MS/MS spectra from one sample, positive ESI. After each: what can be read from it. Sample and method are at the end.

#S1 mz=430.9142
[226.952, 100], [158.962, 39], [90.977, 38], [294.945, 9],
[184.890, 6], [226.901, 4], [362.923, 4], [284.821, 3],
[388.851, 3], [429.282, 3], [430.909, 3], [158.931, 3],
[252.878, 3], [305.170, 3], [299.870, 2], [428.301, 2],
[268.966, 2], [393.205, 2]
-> Likely inorganic or metal-containing ion. Retention 870 s.

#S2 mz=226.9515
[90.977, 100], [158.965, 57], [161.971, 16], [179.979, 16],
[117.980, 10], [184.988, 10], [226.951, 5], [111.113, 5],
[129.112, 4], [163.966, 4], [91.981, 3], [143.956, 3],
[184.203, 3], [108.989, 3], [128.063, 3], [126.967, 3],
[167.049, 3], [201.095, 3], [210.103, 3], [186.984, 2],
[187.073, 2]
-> Likely inorganic or metal-containing ion. Retention 871 s.

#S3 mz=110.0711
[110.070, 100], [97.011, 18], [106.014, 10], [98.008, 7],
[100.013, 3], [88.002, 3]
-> Ion C5H8N3+, likely [M+H]+ of C5H7N3; structure open. Retention 871 s.

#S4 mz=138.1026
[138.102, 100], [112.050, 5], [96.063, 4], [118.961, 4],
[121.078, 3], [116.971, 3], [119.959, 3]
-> Tentative composition C7H12N3+. Retention 871 s.

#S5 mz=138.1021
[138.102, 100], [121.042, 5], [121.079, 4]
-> Composition C7H12N3+; not identified further. This scan alone may not settle the call. Retention 872 s.

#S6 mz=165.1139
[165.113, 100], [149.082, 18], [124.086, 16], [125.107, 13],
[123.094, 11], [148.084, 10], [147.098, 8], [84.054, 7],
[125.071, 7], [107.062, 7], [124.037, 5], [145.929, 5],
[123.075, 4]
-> Tentative composition C8H13N4+. Retention 872 s.

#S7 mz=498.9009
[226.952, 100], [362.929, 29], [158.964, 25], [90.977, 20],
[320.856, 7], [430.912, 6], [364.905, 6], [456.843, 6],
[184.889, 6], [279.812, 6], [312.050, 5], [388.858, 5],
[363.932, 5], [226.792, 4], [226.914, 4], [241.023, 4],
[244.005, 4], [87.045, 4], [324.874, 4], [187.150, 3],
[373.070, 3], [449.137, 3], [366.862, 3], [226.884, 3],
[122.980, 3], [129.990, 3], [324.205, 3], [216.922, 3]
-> Likely inorganic or metal-containing ion. Retention 872 s.

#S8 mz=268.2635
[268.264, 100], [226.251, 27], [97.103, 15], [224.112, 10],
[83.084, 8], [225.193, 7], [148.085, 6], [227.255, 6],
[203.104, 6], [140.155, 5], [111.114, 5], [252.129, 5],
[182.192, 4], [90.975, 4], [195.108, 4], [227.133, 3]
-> Tentative composition C17H34NO+. Retention 872 s.

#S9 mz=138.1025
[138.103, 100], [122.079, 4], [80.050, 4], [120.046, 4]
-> Ion C7H12N3+, likely [M+H]+ of C7H11N3; structure open. Retention 873 s.

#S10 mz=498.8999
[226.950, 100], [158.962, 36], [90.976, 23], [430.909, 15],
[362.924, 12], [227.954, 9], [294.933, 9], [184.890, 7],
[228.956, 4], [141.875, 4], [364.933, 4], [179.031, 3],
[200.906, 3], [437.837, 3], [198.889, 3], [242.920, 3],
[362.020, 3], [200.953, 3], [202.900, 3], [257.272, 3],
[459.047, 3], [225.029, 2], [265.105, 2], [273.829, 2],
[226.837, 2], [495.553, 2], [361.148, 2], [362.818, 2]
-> Likely inorganic or metal-containing ion. Retention 873 s.

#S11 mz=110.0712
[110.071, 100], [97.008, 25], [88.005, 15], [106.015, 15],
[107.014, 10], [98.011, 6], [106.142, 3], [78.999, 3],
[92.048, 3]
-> Ion C5H8N3+, likely [M+H]+ of C5H7N3; structure open. Retention 874 s.

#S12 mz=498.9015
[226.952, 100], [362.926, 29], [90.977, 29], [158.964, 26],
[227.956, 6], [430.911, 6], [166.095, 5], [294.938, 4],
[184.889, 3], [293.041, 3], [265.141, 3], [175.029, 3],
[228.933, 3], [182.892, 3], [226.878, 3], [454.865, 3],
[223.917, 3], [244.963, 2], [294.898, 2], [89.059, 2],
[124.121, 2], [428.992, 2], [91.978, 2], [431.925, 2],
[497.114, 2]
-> Likely inorganic or metal-containing ion. Retention 874 s.

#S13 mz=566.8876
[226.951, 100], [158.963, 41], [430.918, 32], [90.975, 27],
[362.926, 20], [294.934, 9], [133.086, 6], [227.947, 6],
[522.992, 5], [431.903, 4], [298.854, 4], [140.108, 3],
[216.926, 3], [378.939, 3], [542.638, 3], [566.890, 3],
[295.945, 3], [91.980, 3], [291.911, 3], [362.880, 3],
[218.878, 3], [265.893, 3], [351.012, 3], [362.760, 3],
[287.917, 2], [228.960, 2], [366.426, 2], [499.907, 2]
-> Likely inorganic or metal-containing ion. Retention 874 s.

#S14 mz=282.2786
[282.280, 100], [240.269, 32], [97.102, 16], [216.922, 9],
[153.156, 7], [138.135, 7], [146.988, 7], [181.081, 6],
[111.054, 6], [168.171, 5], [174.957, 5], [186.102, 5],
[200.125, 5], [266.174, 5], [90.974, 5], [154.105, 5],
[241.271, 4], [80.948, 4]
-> Ion C18H36NO+, likely [M+H]+ of C18H35NO; structure open. Retention 875 s.

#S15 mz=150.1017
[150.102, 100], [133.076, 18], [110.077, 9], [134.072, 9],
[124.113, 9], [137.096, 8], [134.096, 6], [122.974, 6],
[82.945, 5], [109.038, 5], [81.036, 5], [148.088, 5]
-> Composition C8H12N3+; not identified further. This scan alone may not settle the call. Retention 875 s.

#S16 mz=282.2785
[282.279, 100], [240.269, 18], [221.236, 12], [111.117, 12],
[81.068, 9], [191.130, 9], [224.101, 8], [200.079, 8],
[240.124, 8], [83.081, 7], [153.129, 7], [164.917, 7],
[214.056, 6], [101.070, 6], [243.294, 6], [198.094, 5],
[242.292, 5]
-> Tentative composition C18H36NO+. Retention 876 s.

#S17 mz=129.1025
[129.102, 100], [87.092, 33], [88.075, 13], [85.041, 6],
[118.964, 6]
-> Tentative composition C6H13N2O+. Retention 876 s.
Peak formulas, by exact mass: 85.041 C3H5N2O+ loss of C3H8 | 87.092 C4H11N2+ loss of C2H2O | 88.075 C4H10NO+ loss of C2H3N | 129.102 precursor

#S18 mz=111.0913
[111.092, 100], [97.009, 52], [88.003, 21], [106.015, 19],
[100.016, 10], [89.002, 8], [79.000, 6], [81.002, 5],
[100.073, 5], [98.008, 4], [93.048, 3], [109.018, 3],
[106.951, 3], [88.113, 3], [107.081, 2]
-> Tentative composition C6H11N2+. This scan alone may not settle the call. Retention 877 s.

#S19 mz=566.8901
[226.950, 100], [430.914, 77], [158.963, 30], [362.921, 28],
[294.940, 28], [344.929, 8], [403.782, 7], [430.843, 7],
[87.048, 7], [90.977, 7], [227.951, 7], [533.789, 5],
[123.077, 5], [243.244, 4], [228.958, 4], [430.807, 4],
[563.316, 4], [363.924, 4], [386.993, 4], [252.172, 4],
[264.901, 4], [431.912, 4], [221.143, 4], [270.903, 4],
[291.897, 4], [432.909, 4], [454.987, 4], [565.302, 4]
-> Likely inorganic or metal-containing ion. Retention 877 s.

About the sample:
Sample origin: Citrus sinensis
Mass spectrometer: maXis 4G
Preparation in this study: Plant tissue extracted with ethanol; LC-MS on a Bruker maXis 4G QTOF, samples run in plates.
This injection: strain: Hamlin; material: Budwood; health: Sick; hlb disease rating: 3; genotype: rootstock: Swingle
Study: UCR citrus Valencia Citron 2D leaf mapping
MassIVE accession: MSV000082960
